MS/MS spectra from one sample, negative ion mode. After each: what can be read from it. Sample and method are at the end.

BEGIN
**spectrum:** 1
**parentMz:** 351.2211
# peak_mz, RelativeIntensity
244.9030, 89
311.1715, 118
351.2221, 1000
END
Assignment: Ion formula C17H35O5S-; adduct and structure open. A better scan would help confirm this. Elutes at 6.9 min.

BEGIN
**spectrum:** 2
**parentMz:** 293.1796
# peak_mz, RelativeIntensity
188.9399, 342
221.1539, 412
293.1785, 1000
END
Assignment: Ion formula C14H29O4S-; adduct and structure open. A better scan would help confirm this. Estimated probability 0.96. Elutes at 7.2 min.
Chance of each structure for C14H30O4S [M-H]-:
  sodium-tetradecyl-sulfate, CCCCC(CC)CCC(CC(C)C)OS(=O)(=O)O (0.31)
  Myristyl sulfate, CCCCCCCCCCCCCCOS(=O)(=O)O (0.03)
  not listed (0.66)
Annotated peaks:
  m/z 221.1539 C14H21O2-
  m/z 293.1785 C14H29O4S- (precursor)

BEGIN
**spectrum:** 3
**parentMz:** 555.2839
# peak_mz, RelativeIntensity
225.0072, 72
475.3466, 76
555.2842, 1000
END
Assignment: Ion formula C25H47O11S-; adduct and structure open. A better scan would help confirm this. Elutes at 7.0 min.

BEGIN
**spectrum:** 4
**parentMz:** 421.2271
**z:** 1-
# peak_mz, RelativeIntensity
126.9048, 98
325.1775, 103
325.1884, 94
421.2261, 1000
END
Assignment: Tentative composition C20H37O7S-. A better scan would help confirm this. Elutes at 7.2 min.

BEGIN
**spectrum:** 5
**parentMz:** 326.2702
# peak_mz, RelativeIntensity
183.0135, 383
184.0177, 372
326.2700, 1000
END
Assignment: Tentative composition C19H36NO3-. A better scan would help confirm this. Elutes at 7.2 min.

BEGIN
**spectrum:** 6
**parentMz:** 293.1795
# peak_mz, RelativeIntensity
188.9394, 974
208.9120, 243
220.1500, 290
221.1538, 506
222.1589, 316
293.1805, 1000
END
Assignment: Ion formula C14H29O4S-; adduct and structure open. A better scan would help confirm this. Elutes at 7.2 min.

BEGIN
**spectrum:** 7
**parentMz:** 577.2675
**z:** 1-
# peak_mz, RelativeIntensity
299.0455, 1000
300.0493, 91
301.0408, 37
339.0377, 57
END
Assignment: A weak lead: SQMG 16:0, C25H48O11S, [M+Na-2H]-. Another ion of the same compound would help confirm this. Estimated probability 0.67. Elutes at 7.1 min.
Annotated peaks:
  m/z 299.0455 C9H15O9S-
  m/z 339.0377 C9H16NaO10S-

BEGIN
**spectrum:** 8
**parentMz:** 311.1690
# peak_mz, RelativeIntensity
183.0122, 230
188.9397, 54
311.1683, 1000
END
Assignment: Likely formula C17H28O3S ([M-H]-, ion C17H27O3S-). Class: Benzene and substituted derivatives. Estimated probability 0.84. Elutes at 6.8 min.
Chance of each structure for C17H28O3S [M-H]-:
  4-undecan-3-ylbenzenesulfonic acid, CCCCCCCCC(CC)c1ccc(S(=O)(=O)O)cc1 (0.14)
  4-undecylbenzenesulfonic acid, CCCCCCCCCCCc1ccc(S(=O)(=O)O)cc1 (0.11)
  C11-LAS, CCCCCCC(CCCC)c1ccc(S(=O)(=O)O)cc1 (0.06)
  4-undecan-6-ylbenzenesulfonic acid, CCCCCC(CCCCC)c1ccc(S(=O)(=O)O)cc1 (0.04)
  4-undecan-4-ylbenzenesulfonic acid, CCCCCCCC(CCC)c1ccc(S(=O)(=O)O)cc1 (in silico) (0.03)
  not listed (0.62)
Annotated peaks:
  m/z 183.0122 C8H7O3S-
  m/z 311.1683 C17H27O3S- (precursor)

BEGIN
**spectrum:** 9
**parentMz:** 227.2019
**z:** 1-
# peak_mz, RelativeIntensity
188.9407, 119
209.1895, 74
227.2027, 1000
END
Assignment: Ion formula C14H27O2-; adduct and structure open. A better scan would help confirm this. Elutes at 8.0 min.

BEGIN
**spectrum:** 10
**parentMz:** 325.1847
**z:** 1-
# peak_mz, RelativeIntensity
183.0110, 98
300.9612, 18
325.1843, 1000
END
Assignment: Ion formula C18H29O3S-; adduct and structure open. A better scan would help confirm this. Elutes at 7.1 min.

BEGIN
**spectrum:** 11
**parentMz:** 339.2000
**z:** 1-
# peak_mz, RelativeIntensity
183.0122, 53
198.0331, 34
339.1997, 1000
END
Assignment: Tentative composition C19H31O3S-. Estimated probability 0.54. Elutes at 7.4 min.
Chance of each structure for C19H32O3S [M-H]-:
  4-tridecan-3-ylbenzenesulfonic acid, CCCCCCCCCCC(CC)c1ccc(S(=O)(=O)O)cc1 (0.13)
  4-(6-methyldodecan-3-yl)benzenesulfonic acid, CCCCCCC(C)CCC(CC)c1ccc(S(=O)(=O)O)cc1 (0.05)
  not listed (0.82)
Annotated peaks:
  m/z 183.0122 C8H7O3S-
  m/z 339.1997 C19H31O3S- (precursor)

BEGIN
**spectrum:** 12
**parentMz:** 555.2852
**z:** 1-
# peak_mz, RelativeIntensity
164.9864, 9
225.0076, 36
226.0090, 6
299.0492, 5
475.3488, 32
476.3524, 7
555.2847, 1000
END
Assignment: A weak lead: SQMG 16:0, C25H48O11S, [M-H]-. Elutes at 7.1 min.

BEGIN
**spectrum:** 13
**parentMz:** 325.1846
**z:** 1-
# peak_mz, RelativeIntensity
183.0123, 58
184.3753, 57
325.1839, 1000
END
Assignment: Likely formula C18H30O3S ([M-H]-, ion C18H29O3S-). Class: Benzene and substituted derivatives. A better scan would help confirm this. Estimated probability 0.93. Elutes at 7.1 min.
Chance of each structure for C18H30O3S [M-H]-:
  4-dodecan-3-ylbenzenesulfonic acid, CCCCCCCCCC(CC)c1ccc(S(=O)(=O)O)cc1 (0.17)
  4-dodecan-2-ylbenzenesulfonic acid, CCCCCCCCCCC(C)c1ccc(S(=O)(=O)O)cc1 (0.07)
  Dodecylbenzenesulfonic acid, CCCCCCCCCCCCc1ccc(S(=O)(=O)O)cc1 (0.05)
  not listed (0.71)
Annotated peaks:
  m/z 183.0123 C8H7O3S-
  m/z 325.1839 C18H29O3S- (precursor)

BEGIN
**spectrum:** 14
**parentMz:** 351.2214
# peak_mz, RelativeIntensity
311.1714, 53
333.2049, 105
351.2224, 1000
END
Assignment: Ion formula C17H35O5S-; adduct and structure open. A better scan would help confirm this. Elutes at 6.9 min.

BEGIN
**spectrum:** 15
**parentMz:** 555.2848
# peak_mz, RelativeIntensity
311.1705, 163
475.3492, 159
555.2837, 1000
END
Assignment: Probably SQMG 16:0, C25H48O11S, as [M-H]-. A better scan would help confirm this. Estimated probability 0.77. Elutes at 7.0 min.
Annotated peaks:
  m/z 311.1705 C13H27O8-
  m/z 555.2837 C25H47O11S- (precursor)

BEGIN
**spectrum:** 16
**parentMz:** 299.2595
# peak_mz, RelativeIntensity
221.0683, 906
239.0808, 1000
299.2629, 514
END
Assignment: Tentative composition C18H35O3-. The spectrum may be mixed. Elutes at 7.8 min.

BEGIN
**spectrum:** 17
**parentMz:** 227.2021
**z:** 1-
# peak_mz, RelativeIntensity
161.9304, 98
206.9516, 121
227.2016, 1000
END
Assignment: Ion formula C14H27O2-; adduct and structure open. A better scan would help confirm this. Elutes at 8.0 min.

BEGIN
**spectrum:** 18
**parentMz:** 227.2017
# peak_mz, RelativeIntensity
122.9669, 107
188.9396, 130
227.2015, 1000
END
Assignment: Tentative composition C14H27O2-. Elutes at 7.9 min.

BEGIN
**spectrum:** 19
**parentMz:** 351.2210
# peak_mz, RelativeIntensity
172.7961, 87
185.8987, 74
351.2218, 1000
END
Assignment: Ion formula C17H35O5S-; adduct and structure open. A better scan would help confirm this. Elutes at 7.0 min.

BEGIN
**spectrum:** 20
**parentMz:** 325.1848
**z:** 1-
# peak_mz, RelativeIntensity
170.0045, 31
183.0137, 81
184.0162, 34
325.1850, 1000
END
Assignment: Ion formula C18H29O3S-; adduct and structure open. A better scan would help confirm this. Elutes at 7.2 min.

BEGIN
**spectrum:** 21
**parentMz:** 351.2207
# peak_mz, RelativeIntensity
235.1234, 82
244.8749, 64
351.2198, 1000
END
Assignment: Ion formula C17H35O5S-; adduct and structure open. A better scan would help confirm this. Elutes at 7.0 min.

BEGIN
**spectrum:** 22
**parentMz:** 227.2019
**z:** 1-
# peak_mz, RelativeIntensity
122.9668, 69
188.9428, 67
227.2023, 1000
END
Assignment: Tentative composition C14H27O2-. Elutes at 8.0 min.

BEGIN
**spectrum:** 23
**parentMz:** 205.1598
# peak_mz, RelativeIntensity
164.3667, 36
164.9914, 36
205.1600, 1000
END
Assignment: Ion formula C14H21O-; adduct and structure open. A better scan would help confirm this. Elutes at 8.2 min.

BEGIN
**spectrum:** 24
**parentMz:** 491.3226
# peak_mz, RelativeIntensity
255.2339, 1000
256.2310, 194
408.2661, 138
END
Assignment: Likely formula C25H48O9 ([M-H]-, ion C25H47O9-). Estimated probability 0.77. Elutes at 8.1 min.
Annotated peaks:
  m/z 255.2339 C16H31O2-

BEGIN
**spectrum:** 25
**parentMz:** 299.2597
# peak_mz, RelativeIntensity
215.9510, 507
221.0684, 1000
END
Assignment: Ion formula C18H35O3-; adduct and structure open. A better scan would help confirm this. The spectrum may be mixed. Elutes at 7.8 min.

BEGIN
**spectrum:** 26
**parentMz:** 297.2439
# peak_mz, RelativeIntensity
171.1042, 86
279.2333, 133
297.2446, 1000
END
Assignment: Likely formula C18H34O3 ([M-H]-, ion C18H33O3-). Class: Fatty Acyls. Estimated probability 0.98. Elutes at 7.6 min.
Annotated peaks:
  m/z 279.2333 C18H31O2-
  m/z 297.2446 C18H33O3- (precursor)

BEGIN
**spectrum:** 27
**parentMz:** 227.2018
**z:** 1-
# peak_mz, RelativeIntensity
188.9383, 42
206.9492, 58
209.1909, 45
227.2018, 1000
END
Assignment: Ion formula C14H27O2-; adduct and structure open. A better scan would help confirm this. Elutes at 8.0 min.

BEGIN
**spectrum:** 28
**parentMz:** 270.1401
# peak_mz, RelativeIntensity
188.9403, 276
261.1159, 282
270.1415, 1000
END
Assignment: Reads as multiply charged ion. Another ion of the same compound would help confirm this. Estimated probability 0.90. Elutes at 6.9 min.

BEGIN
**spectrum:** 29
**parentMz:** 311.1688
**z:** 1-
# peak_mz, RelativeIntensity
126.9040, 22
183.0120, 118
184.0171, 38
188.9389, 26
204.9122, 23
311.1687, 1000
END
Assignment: Tentatively 4-undecan-3-ylbenzenesulfonic acid, CCCCCCCCC(CC)c1ccc(S(=O)(=O)O)cc1 or a related isomer (C17H28O3S, [M-H]-). Estimated probability 0.51. Elutes at 6.9 min.
Chance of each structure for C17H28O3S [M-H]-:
  4-undecylbenzenesulfonic acid, CCCCCCCCCCCc1ccc(S(=O)(=O)O)cc1 (0.28)
  4-undecan-3-ylbenzenesulfonic acid, CCCCCCCCC(CC)c1ccc(S(=O)(=O)O)cc1 (0.14)
  C11-LAS, CCCCCCC(CCCC)c1ccc(S(=O)(=O)O)cc1 (0.06)
  4-undecan-2-ylbenzenesulfonic acid, CCCCCCCCCC(C)c1ccc(S(=O)(=O)O)cc1 (0.05)
  not listed (0.47)
Annotated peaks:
  m/z 183.0120 C8H7O3S-
  m/z 311.1687 C17H27O3S- (precursor)

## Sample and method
Source: Asparagopsis taxiformis
Mass spectrometer: Bruker timsTOF
Material: gametophyte thalli
Time: Fall
Sampling year: 2021
This injection: temp: 27; chromatography: Reversed phase; Phenomenex Kinetex C18 (50 x 2.1mm,1.7um)
Title: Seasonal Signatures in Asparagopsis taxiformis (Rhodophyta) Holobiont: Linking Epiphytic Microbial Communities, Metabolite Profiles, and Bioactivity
